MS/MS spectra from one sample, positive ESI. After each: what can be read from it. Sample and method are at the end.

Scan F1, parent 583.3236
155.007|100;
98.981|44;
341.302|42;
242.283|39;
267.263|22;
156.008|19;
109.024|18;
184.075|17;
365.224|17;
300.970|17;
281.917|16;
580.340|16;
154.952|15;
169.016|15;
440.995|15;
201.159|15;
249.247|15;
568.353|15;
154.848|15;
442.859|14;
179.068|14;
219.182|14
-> Ion formula probably C27H52O11P+. Another ion of the same compound would help confirm this. Some main peaks are unassigned, so the spectrum may be mixed. Retention 426 s.

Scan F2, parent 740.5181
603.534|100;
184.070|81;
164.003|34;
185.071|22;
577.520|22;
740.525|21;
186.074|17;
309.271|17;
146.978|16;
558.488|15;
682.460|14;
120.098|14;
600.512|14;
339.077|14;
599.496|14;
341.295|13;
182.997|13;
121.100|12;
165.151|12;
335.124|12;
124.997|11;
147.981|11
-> Ion formula probably C41H75NO8P+. Confidence 0.58. Retention 531 s.

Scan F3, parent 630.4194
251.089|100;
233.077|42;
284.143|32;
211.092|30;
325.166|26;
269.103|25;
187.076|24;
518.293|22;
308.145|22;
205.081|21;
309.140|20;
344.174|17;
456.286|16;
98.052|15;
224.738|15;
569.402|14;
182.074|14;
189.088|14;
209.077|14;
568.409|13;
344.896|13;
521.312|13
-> Ion formula probably C33H60NO10+. This scan alone may not settle the call. Confidence 0.75. Retention 559 s.

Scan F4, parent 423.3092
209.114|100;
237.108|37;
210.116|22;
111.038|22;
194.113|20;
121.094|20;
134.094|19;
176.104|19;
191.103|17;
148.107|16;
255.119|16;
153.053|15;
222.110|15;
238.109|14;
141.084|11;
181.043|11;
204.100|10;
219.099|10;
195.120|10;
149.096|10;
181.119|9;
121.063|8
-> Ion formula probably C25H43O5+. This scan alone may not settle the call. Some main peaks are unassigned, so the spectrum may be mixed. Retention 539 s.

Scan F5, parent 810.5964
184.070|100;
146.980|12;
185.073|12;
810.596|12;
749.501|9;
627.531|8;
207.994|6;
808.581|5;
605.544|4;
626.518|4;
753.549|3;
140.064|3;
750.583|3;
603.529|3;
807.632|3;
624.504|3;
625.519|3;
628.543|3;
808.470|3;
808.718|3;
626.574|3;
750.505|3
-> The ion is C46H85NO8P+. Retention 558 s.

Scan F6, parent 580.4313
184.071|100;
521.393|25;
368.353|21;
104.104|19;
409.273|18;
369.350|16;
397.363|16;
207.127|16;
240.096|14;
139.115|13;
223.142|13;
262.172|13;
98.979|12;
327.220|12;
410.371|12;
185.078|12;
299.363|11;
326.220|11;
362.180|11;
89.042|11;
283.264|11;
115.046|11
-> A weak lead: PC O-22:0, C30H62NO7P, [M+H]+. Confidence 0.58. Retention 545 s.

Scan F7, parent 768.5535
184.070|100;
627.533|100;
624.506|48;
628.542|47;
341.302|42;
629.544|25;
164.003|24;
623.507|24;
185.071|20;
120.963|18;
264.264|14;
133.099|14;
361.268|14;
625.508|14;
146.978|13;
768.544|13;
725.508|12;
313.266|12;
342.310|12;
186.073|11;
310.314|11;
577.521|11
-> The ion is C43H79NO8P+. Likely class: Glycerophospholipids. Confidence 0.98. Retention 557 s.

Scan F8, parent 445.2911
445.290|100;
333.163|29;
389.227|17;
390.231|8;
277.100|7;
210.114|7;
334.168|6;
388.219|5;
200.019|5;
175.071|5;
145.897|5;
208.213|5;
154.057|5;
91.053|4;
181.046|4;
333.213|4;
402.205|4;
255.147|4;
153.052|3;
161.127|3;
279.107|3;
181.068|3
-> Ion formula probably C25H42NaO5+. Another ion of the same compound would help confirm this. Retention 537 s.

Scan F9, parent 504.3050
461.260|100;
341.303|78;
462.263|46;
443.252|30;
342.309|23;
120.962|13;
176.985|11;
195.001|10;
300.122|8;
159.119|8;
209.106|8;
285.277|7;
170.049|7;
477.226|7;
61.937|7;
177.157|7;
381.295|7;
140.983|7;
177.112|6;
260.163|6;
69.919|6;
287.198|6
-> A weak lead: LPE 18:0, C23H48NO7P, [M+Na]+. Confidence 0.60. Retention 442 s.

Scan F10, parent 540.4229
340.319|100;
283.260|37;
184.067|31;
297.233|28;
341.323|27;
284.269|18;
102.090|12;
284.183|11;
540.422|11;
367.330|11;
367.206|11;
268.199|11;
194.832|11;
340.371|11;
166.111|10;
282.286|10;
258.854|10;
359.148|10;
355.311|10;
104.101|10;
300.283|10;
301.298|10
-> Ion formula probably C31H58NO6+. This scan alone may not settle the call. Confidence 0.82. Retention 468 s.

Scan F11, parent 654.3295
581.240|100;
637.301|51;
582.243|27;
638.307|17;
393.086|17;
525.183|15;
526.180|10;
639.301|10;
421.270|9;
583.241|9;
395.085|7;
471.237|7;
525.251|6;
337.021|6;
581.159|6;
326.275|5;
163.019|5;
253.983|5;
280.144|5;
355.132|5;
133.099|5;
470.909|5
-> Ion formula probably C33H54NO8P2+. This spectrum alone may not be enough to confirm it. Confidence 0.55. Retention 521 s.
Possible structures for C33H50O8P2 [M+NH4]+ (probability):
CC(C)(C)c1ccc(OP2(=O)OCC3(CO2)COP(=O)(Oc2ccc(C(C)(C)C)cc2C(C)(C)C)OC3)c(C(C)(C)C)c1 (0.30)
something else (0.70)

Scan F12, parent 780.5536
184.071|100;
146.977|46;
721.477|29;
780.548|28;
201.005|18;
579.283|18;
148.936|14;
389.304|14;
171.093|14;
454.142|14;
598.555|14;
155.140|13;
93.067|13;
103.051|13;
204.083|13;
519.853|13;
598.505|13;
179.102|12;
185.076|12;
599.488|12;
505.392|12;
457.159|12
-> Ion formula probably C44H79NO8P+. Likely class: Glycerophospholipids. Confidence 0.83. Retention 474 s.

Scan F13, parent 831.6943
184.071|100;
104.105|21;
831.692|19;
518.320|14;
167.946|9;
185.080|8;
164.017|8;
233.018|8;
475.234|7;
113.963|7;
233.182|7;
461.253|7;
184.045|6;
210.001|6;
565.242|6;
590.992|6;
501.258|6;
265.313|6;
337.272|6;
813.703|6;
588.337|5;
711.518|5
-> Ion formula probably C47H96N2O7P+. Confidence 0.75. Retention 407 s.

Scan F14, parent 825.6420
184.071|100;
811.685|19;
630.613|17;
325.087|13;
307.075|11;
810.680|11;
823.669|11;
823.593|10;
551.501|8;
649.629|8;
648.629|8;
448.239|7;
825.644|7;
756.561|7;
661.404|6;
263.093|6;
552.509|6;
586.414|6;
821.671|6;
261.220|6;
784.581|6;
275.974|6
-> Ion formula probably C47H90N2O7P+. This scan alone may not settle the call. Retention 556 s.

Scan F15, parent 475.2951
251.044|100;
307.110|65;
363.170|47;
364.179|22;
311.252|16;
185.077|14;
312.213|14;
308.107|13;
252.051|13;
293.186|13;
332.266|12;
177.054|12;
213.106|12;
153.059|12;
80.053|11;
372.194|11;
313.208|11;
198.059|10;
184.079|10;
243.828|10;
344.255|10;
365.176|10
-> Ion formula probably C28H44O4P+. This scan alone may not settle the call. Confidence 0.82. Retention 498 s.
Possible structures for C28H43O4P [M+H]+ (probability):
CC(C)(C)CC(C)(C)c1ccc(OP(=O)(O)Oc2ccc(C(C)(C)CC(C)(C)C)cc2)cc1 (0.21)
bis(4-tert-butylphenyl) 2-ethylhexyl phosphate, CCCCC(CC)COP(=O)(Oc1ccc(C(C)(C)C)cc1)Oc1ccc(C(C)(C)C)cc1 (0.13)
bis(2,4-ditert-butylphenyl) hydrogen phosphate, CC(C)(C)c1ccc(OP(=O)(O)Oc2ccc(C(C)(C)C)cc2C(C)(C)C)c(C(C)(C)C)c1 (0.05)
bis(4-octylphenyl) hydrogen phosphate, CCCCCCCCc1ccc(OP(=O)(O)Oc2ccc(CCCCCCCC)cc2)cc1 (0.03)
something else (0.58)

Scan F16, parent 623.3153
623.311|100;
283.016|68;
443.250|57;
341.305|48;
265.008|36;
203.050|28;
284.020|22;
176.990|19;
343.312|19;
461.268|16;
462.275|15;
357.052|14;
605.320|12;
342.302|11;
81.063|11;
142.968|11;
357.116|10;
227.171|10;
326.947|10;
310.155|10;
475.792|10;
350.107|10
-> Ion formula probably C27H53NaO12P+. This scan alone may not settle the call. Confidence 0.85. Retention 428 s.

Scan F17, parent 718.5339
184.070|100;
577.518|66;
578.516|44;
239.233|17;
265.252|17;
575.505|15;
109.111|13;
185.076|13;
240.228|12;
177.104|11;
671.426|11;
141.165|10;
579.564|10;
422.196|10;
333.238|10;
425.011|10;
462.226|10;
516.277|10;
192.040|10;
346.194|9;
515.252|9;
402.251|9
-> The ion is C39H77NO8P+. Retention 468 s.

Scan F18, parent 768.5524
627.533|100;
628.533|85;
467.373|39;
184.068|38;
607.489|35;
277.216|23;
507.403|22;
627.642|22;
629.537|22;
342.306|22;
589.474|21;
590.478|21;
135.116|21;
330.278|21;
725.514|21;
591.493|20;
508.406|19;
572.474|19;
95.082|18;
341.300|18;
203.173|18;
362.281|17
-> Ion formula probably C43H79NO8P+. Likely class: Glycerophospholipids. Confidence 0.83. Retention 469 s.

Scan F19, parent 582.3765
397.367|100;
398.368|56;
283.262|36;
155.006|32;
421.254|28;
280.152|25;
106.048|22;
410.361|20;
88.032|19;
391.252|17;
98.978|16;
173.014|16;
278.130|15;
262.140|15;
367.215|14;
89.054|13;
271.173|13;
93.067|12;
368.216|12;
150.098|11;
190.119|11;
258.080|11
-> A weak lead: LPS 22:0, C28H56NO9P, [M+H]+. Confidence 0.58. Retention 529 s.

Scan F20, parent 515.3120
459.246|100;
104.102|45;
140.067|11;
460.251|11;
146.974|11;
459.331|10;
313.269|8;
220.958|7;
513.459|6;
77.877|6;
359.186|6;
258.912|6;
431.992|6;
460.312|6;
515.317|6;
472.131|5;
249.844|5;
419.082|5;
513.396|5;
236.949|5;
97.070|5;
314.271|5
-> Ion formula probably C25H49NaO7P+. Another ion of the same compound would help confirm this. Confidence 0.56. Retention 407 s.

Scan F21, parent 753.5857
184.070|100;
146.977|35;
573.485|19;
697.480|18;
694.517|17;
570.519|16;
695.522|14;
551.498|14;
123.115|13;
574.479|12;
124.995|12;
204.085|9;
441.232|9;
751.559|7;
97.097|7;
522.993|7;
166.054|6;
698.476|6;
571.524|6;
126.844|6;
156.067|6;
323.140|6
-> Ion formula probably C41H83N2NaO6P+. Retention 548 s.

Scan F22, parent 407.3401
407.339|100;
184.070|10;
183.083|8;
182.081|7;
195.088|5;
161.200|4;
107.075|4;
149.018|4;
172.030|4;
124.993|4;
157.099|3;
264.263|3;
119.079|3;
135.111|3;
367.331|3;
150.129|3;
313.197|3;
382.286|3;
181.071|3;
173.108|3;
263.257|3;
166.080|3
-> By mass alone: 135.111 C5H15N2O2+. Retention 518 s.

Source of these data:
Organism listed for the study: Homo sapiens
Mass spectrometer: maXis
Preparation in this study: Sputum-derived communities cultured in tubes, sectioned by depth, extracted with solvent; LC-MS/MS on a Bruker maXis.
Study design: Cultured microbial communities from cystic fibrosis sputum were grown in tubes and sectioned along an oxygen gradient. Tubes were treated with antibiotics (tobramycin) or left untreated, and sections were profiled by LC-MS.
Material: sputum culture section
Title: 3D WinCF Tubes
